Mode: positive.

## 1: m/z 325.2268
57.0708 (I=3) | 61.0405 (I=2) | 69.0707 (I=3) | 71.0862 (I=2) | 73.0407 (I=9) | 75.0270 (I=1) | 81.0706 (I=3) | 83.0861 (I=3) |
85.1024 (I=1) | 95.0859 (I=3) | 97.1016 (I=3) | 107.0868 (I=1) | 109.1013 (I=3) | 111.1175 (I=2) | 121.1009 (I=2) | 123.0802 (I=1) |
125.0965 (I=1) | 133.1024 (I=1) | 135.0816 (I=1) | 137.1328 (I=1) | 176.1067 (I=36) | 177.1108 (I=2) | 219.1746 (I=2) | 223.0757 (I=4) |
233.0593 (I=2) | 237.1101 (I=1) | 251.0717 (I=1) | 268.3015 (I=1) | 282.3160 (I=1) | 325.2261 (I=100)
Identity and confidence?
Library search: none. No formula scored well. Fragments with one fitting formula: 109.1013 C8H13+, 97.1016 C7H13+, 95.0859 C7H11+, 83.0861 C6H11+, 81.0706 C6H9+. Elutes at 16.3 min. CE 30.

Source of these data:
Source: Homo sapiens
Mass spectrometer: Agilent 6545 QTOF
Sample: extract: 80% methanol; strain: MDA-MB-231; material: breast cancer cells; genotype: control (empty vector); chromatography: Reversed phase; Agilent InfityLab Poroshell 120 SB-C18 (100 x 2.1mm, 2.7um)
Study: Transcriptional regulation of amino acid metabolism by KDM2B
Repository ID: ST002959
